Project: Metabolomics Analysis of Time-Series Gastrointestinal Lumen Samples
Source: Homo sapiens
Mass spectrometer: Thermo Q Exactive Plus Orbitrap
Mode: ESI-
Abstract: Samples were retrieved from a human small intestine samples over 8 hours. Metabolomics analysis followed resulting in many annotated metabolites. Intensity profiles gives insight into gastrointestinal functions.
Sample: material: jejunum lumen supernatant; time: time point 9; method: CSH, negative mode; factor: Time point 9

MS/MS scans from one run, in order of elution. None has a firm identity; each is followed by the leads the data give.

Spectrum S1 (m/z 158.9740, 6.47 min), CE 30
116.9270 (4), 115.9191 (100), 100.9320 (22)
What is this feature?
Likely inorganic or metal-containing ion. (p = 0.80)

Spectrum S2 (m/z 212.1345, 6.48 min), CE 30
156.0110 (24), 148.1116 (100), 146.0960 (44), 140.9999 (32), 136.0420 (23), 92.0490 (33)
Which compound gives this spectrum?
No formula scored well. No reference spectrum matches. The spectrum may be mixed.

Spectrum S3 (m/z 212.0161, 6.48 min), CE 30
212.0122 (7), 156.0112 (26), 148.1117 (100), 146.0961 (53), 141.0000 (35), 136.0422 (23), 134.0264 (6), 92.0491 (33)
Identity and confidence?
No formula scored well. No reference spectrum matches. The spectrum may be mixed.

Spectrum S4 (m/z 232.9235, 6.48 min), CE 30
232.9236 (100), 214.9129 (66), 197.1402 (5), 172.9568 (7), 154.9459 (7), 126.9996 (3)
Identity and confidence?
Likely inorganic or metal-containing ion. (p = 0.80)

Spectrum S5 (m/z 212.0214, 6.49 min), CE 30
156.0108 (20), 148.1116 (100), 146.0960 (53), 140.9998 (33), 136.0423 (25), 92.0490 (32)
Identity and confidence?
No formula scored well. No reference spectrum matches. The spectrum may be mixed.

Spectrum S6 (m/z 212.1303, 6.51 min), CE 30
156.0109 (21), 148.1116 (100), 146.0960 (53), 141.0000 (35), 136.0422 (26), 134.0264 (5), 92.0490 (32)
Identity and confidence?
No formula scored well. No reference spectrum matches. The spectrum may be mixed.

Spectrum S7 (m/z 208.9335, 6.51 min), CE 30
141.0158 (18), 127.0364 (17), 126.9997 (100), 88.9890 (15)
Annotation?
Tentative composition C7H4Cl3O-. This scan alone may not settle the call. Some main peaks are unassigned, so the spectrum may be mixed.

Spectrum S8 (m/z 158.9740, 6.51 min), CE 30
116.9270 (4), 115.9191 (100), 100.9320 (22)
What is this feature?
Likely inorganic or metal-containing ion. (p = 0.80)

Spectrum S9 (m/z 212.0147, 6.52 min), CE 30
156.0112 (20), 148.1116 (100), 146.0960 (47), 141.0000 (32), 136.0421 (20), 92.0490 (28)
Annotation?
No formula scored well. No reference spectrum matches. The spectrum may be mixed.

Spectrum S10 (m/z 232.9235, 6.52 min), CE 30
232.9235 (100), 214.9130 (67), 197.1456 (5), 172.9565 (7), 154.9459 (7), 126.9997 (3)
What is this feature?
Likely inorganic or metal-containing ion. (p = 0.80)

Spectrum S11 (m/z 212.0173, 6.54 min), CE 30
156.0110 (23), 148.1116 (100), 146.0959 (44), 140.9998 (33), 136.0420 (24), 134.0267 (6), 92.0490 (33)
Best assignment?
No formula scored well. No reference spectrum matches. The spectrum may be mixed.

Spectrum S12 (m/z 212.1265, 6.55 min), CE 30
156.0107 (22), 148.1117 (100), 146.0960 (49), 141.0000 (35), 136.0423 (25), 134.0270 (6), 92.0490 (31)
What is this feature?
No formula scored well. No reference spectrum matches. The spectrum may be mixed.

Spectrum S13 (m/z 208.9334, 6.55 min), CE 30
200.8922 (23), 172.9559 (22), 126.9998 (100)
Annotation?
Mass differences fit HCl to 172.9559. Tentative composition C7H4Cl3O-. This scan alone may not settle the call. Some main peaks are unassigned, so the spectrum may be mixed.

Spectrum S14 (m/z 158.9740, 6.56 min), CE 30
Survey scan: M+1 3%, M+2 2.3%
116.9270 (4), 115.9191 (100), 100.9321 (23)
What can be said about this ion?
Likely inorganic or metal-containing ion. (p = 0.80)

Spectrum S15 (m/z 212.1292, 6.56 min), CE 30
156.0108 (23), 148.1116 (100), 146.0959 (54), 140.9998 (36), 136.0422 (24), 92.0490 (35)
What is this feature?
No formula scored well. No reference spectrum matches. The spectrum may be mixed.
